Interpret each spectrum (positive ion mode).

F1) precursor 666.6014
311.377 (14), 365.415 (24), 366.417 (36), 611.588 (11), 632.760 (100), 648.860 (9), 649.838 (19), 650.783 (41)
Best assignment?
Ion formula probably C41H80NO5+. A better scan would help confirm this. Much of the strong signal is not assigned to this ion. Eluted at 64.4 min.

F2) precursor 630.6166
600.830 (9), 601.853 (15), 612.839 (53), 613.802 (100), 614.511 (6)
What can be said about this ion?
Composition C42H80NO2+; not identified further. A better scan would help confirm this. Much of the strong signal is not assigned to this ion. Eluted at 64.2 min.

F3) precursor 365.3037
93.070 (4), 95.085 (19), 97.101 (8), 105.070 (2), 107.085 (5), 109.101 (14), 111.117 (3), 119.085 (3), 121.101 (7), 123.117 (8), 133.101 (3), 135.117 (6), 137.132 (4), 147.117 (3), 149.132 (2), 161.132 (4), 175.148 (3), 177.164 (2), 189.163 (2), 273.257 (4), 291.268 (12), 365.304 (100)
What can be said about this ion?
A weak lead: MG 20:2, C23H42O4, [M+H-H2O]+. Eluted at 64.4 min.

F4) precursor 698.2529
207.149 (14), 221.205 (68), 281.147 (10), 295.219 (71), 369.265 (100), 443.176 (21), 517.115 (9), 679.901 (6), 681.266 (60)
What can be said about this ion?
Reads as siloxane background ion. A better scan would help confirm this. Eluted at 64.1 min.

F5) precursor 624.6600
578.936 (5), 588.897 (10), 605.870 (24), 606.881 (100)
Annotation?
Ion formula probably C41H86NO2+. A better scan would help confirm this. Eluted at 64.2 min.

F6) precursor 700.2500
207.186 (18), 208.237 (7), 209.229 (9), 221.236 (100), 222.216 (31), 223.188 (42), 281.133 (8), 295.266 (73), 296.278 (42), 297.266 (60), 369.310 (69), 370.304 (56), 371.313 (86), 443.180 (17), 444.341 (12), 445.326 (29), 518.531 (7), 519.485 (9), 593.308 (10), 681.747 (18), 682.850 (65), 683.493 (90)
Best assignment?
Reads as siloxane background ion. A better scan would help confirm this. Eluted at 64.1 min.

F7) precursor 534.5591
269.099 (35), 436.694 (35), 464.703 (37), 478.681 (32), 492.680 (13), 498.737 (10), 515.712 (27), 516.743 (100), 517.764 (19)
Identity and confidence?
Ion formula probably C36H72NO+. A better scan would help confirm this. Eluted at 64.4 min.

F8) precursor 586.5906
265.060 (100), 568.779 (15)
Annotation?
Ion formula probably C40H76NO+. This ion alone may not settle the call. Eluted at 64.3 min.

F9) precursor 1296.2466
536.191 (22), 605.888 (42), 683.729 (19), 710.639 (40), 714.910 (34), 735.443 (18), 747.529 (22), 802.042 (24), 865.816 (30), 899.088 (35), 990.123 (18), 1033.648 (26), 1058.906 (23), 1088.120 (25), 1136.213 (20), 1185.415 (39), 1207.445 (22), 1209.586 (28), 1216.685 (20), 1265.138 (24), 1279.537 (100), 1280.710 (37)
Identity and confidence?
Ion formula probably C84H163N2O6+. This ion alone may not settle the call. Much of the strong signal is not assigned to this ion. Eluted at 64.3 min.

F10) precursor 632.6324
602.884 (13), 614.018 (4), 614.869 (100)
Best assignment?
Composition C42H82NO2+; not identified further. A better scan would help confirm this. Much of the strong signal is not assigned to this ion. Eluted at 64.1 min.

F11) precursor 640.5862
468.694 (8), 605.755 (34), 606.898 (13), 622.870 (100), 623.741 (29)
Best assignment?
Ion formula probably C39H78NO5+. Much of the strong signal is not assigned to this ion. Eluted at 64.2 min.

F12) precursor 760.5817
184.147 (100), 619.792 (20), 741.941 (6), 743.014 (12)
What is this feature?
Ion formula probably C42H83NO8P+. A better scan would help confirm this. Eluted at 64.4 min.

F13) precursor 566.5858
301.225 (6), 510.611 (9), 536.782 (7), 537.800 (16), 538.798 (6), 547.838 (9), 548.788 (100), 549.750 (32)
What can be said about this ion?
Composition C37H76NO2+; not identified further. A better scan would help confirm this. Much of the strong signal is not assigned to this ion. Eluted at 64.0 min.

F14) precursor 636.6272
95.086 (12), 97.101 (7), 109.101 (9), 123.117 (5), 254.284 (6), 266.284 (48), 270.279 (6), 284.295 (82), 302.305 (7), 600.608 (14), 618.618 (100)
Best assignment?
Neutral losses: H2O to 618.618, 2 H2O to 600.608. A weak lead: Cer 41:1;O2, C41H81NO3, [M+H]+. Eluted at 64.0 min.

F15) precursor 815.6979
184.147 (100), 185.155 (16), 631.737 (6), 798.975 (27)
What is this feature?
Ion formula probably C47H96N2O6P+. A better scan would help confirm this. Eluted at 64.2 min.

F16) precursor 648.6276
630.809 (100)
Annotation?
Ion formula probably C42H82NO3+. Much of the strong signal is not assigned to this ion. Eluted at 64.2 min.

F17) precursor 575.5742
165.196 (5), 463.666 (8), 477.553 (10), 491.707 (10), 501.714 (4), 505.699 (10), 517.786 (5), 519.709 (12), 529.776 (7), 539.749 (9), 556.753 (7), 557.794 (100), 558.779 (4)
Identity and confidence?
Composition C39H75O2+; not identified further. This ion alone may not settle the call. Much of the strong signal is not assigned to this ion. Eluted at 64.5 min.

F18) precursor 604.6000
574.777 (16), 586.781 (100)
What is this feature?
Composition C40H78NO2+; not identified further. A better scan would help confirm this. Much of the strong signal is not assigned to this ion. Eluted at 64.2 min.

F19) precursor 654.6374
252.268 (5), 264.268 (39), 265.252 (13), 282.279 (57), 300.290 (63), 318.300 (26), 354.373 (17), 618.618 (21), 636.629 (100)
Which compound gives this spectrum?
Neutral losses: H2O to 636.629, 2 H2O to 618.618. Likely the lipid Cer 41:0;O3 (C41H83NO4, [M+H]+). Eluted at 64.1 min.

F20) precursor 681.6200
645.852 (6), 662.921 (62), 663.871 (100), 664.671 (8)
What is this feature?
Reads as inorganic or metal-containing ion. A better scan would help confirm this. Eluted at 64.1 min.

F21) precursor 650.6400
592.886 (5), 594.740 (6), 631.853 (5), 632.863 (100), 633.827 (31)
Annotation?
Composition C42H84NO3+; not identified further. A better scan would help confirm this. Eluted at 64.2 min.

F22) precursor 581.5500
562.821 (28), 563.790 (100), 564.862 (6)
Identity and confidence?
Ion formula probably C37H73O4+. A better scan would help confirm this. Eluted at 64.1 min.

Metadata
Sample origin: Homo sapiens
Instrument: LTQ Orbitrap Velos
Run details: time: 0 h; material: primary human airway epithelial cells; method: lipidomics LC-MS/MS positive mode, HSS T3 column, LTQ Orbitrap Velos; treatment: icMERS-CoV infection
Project: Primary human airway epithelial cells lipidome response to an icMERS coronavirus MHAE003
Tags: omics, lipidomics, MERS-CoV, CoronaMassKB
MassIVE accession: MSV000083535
